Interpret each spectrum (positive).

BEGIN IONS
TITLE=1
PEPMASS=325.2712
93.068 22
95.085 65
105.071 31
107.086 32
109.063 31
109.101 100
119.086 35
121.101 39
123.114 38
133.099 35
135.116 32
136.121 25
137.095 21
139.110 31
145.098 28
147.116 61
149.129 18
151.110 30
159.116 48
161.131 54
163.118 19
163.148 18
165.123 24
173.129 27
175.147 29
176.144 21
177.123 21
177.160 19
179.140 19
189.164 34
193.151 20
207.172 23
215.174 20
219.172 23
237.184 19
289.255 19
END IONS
Ion formula probably C20H37O3+. Observed at 9.7 min.
Assigned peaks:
95.085 = C7H11+
105.071 = C8H9+
107.086 = C8H11+
109.063 = C7H9O+
109.101 = C8H13+
119.086 = C9H11+
121.101 = C9H13+
135.116 = C10H15+
137.095 = C9H13O+
139.110 = C9H15O+
147.116 = C11H15+
151.110 = C10H15O+
159.116 = C12H15+
161.131 = C12H17+
163.148 = C12H19+
175.147 = C13H19+
207.172 = C14H23O+
237.184 = C15H25O2+
289.255 = C20H33O+

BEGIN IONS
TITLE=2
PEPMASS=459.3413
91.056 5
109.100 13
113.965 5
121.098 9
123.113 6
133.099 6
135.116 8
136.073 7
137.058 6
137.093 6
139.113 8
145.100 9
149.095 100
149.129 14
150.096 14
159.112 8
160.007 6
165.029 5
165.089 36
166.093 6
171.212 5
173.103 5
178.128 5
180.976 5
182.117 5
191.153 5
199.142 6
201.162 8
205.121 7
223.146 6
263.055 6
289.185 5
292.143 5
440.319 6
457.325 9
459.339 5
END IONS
Small ions: 171.212 C12H27+, 139.113 C9H15O+. Observed at 9.8 min.

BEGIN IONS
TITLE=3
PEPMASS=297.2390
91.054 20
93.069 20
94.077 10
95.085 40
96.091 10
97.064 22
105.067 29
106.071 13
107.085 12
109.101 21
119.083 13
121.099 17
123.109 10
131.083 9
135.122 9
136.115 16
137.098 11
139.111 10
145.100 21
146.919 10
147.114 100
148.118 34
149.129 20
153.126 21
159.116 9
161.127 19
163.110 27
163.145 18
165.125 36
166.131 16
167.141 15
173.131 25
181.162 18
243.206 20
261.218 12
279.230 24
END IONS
Ion formula probably C18H33O3+. This ion alone may not settle the call. Much of the strong signal is not assigned to this ion. Observed at 10.1 min.

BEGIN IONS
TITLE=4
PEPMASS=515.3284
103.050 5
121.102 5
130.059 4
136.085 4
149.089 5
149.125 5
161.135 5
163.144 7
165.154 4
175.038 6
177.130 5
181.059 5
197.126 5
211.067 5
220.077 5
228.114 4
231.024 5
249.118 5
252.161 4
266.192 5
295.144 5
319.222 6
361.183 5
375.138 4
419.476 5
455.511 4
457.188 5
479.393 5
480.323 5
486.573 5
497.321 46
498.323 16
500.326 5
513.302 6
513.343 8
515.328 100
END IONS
Losses from the precursor: H2O to 497.321. Small ions: 121.102 C9H13+. Observed at 9.4 min.

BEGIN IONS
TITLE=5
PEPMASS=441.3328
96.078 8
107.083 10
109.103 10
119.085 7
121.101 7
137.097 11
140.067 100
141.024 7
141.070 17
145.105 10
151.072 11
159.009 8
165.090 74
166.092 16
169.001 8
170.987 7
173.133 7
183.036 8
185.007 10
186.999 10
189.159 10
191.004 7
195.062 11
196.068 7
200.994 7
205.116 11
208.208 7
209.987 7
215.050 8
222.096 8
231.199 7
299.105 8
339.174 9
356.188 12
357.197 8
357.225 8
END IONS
Ion formula C29H45O3+; adduct and structure open. A better scan would help confirm this. Much of the strong signal is not assigned to this ion. Observed at 10.4 min.

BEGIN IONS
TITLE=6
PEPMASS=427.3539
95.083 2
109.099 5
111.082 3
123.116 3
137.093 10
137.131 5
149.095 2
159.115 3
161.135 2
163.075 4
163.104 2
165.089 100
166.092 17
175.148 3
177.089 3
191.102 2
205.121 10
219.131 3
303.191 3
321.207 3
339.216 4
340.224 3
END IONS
Ion formula probably C29H47O2+. A better scan would help confirm this. Observed at 10.6 min.
Candidates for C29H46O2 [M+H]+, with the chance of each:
CC(C)=CCCC(C)=CCCC(C)CCCC1(C)CCc2c(C)c(O)c(C)c(C)c2O1, p=38%
CC(C)=CCCC(C)=CCCC(C)=CCCC(C)CCc1c(C)c(O)c(C)c(C)c1O, p=5%
other, p=57%
Assigned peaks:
137.131 = C10H17+
163.075 = C10H11O2+
165.089 = C10H13O2+
205.121 = C13H17O2+

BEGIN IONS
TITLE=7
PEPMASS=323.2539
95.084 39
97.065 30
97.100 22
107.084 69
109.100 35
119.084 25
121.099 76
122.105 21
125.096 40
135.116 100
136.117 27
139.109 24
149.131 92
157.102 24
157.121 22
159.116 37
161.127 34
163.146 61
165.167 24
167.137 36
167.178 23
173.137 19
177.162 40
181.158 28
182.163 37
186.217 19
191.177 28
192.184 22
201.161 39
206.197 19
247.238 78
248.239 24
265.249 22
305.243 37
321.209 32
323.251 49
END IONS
Ion formula probably C20H35O3+. A better scan would help confirm this. Observed at 10.3 min.

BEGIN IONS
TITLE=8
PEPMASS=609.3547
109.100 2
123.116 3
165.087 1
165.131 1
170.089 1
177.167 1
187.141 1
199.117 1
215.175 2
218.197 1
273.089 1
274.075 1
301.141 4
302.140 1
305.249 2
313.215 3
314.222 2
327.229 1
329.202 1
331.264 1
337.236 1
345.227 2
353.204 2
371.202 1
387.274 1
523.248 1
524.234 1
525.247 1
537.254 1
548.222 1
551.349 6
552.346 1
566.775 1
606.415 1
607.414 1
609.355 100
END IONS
Ion C31H54NaO10+, likely [M+Na]+ of C31H54O10; structure open. This ion alone may not settle the call. Observed at 10.2 min.
Assigned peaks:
165.087 = C8H14NaO2+
305.249 = C20H33O2+
523.248 = C25H40NaO10+
609.355 = C31H54NaO10+ (precursor)

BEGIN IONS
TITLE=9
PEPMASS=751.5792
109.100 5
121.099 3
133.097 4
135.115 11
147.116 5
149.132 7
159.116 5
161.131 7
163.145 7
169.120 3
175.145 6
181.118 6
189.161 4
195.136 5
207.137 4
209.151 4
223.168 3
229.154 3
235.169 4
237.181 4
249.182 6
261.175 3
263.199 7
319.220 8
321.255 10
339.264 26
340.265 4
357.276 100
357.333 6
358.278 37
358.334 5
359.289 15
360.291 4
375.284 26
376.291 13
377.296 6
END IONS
Ion formula probably C48H79O6+. A better scan would help confirm this. Observed at 10.2 min.
Assigned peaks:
109.100 = C8H13+
135.115 = C10H15+
147.116 = C11H15+
149.132 = C11H17+
159.116 = C12H15+
161.131 = C12H17+
207.137 = C13H19O2+
249.182 = C16H25O2+
263.199 = C17H27O2+
321.255 = C24H33+
339.264 = C24H35O+
357.276 = C24H37O2+
357.333 = C22H45O3+

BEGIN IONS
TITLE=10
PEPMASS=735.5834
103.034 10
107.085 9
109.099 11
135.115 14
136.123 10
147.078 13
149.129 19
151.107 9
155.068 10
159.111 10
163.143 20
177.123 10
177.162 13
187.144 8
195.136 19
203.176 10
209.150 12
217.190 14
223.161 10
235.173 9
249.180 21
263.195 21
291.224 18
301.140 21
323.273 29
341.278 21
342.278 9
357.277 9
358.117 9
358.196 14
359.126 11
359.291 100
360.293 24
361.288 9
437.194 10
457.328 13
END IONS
Ion formula probably C48H79O5+. A better scan would help confirm this. Observed at 10.1 min.

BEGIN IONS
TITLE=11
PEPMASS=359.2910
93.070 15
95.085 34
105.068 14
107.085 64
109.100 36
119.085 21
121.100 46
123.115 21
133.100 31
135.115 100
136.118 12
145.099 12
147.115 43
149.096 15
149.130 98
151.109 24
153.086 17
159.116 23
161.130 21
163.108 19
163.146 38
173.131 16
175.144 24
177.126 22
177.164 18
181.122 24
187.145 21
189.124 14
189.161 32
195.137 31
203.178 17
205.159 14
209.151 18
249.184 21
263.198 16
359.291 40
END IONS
Tentatively Lithocholic acid, CC(CCC(=O)O)C1CCC2C3CCC4CC(O)CCC4(C)C3CCC12C or a related isomer (C24H40O3, [M+H-H2O]+). Likely class: Steroids and steroid derivatives. A better scan would help confirm this. Observed at 9.8 min.
Candidates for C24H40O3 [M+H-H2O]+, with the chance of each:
Lithocholic acid, CC(CCC(=O)O)C1CCC2C3CCC4CC(O)CCC4(C)C3CCC12C, p=43%
CC(CCC(=O)O)C1CCC2C3CCC4CCCC(O)C4(C)C3CCC12C, p=4%
CC(CCC1CCC2C3CCC4CC(O)CCC4(C)C3CCC12C)C(=O)O, p=3%
other, p=50%
Assigned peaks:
93.070 = C7H9+
95.085 = C7H11+
107.085 = C8H11+
109.100 = C8H13+
119.085 = C9H11+
121.100 = C9H13+
133.100 = C10H13+
135.115 = C10H15+
145.099 = C11H13+
147.115 = C11H15+
149.096 = C10H13O+
159.116 = C12H15+
173.131 = C13H17+
177.126 = C12H17O+
177.164 = C13H21+
181.122 = C11H17O2+
195.137 = C12H19O2+
203.178 = C15H23+
205.159 = C14H21O+
249.184 = C16H25O2+
263.198 = C17H27O2+
359.291 = C24H39O2+ (precursor)

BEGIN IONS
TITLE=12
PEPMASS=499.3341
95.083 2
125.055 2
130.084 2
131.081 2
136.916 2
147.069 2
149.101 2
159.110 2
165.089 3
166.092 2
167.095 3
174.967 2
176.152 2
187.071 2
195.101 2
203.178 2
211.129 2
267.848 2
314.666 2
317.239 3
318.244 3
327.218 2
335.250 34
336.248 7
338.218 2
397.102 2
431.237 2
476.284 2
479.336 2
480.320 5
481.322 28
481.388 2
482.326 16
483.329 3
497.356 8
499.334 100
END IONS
Ion formula probably C29H48NaO5+. A better scan would help confirm this. Observed at 10.3 min.

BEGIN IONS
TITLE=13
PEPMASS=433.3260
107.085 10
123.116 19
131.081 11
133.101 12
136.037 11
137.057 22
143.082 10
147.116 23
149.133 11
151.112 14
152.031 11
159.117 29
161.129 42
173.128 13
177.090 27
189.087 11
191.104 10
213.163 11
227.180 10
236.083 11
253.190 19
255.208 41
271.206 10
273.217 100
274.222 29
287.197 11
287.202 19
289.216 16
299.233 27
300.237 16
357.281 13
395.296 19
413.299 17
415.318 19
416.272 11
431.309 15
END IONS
Ion formula probably C27H45O4+. A better scan would help confirm this. Much of the strong signal is not assigned to this ion. Observed at 9.8 min.

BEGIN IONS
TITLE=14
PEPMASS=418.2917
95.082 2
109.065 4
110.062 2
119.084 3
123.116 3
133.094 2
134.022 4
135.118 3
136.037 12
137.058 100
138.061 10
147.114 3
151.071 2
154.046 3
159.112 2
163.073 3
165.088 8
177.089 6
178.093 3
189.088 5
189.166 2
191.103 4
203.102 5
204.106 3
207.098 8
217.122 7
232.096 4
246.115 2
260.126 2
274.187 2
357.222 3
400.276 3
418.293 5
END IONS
Candidate ion formulas, none certain: C20H40N3O6+ 0.12. Observed at 10.5 min.

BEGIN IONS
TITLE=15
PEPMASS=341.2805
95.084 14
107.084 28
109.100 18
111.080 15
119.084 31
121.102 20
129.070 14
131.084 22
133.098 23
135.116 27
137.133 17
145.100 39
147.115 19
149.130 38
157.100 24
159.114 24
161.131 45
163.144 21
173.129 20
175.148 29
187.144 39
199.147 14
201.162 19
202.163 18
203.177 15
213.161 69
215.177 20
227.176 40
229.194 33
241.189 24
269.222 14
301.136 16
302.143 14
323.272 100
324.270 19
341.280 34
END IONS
Ion C24H37O+, likely [M+H-2H2O]+ of C24H40O3; structure open. Likely class: Steroids and steroid derivatives. A better scan would help confirm this. Observed at 10.0 min.
Candidates, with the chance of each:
CC(CCC=O)C1CCC2C3C(O)CC4CCCCC4(C)C3CC(O)C12C as [M+H-2H2O]+, p=18%
CC(CCCO)C1CCC2C3CCC4CC(O)CCC4(C)C3CC(=O)C12C as [M+H-2H2O]+, p=14%
C=CCC(C)C1CCC2C3C(O)CC4CC(O)CCC4(C)C3CC(O)C12C as [M+H-2H2O]+ (in silico), p=11%
24-Hydroxychola-4-ene-3-one, CC(CCCO)C1CCC2C3CCC4=CC(=O)CCC4(C)C3CCC12C as [M+H-H2O]+, p=3%
other, p=54%
Assigned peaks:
109.100 = C8H13+
111.080 = C7H11O+
119.084 = C9H11+
121.102 = C9H13+
129.070 = C10H9+
131.084 = C10H11+
135.116 = C10H15+
137.133 = C10H17+
145.100 = C11H13+
147.115 = C11H15+
157.100 = C12H13+
161.131 = C12H17+
175.148 = C13H19+
199.147 = C15H19+
201.162 = C15H21+
203.177 = C15H23+
215.177 = C16H23+
229.194 = C17H25+
323.272 = C24H35+

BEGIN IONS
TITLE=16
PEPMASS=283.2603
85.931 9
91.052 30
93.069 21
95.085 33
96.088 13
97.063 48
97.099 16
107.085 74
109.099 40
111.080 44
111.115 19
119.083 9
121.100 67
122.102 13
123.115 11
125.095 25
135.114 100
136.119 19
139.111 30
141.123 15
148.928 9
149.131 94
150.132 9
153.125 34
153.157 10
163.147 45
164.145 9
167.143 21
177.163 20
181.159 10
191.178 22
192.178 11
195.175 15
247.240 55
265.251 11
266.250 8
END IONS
Ion formula C18H35O2+; adduct and structure open. This ion alone may not settle the call. Observed at 10.3 min.
Assigned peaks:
93.069 = C7H9+
95.085 = C7H11+
97.063 = C6H9O+
97.099 = C7H13+
107.085 = C8H11+
111.080 = C7H11O+
121.100 = C9H13+
125.095 = C8H13O+
139.111 = C9H15O+
149.131 = C11H17+
167.143 = C11H19O+
181.159 = C12H21O+
195.175 = C13H23O+
247.240 = C18H31+
265.251 = C18H33O+

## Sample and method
Species: Homo sapiens
Acquired on: maXis
Study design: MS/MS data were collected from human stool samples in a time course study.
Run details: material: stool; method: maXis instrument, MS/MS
Study: Human Stool Study from Human Stool
Tags: Human, Time Course, Stool
MassIVE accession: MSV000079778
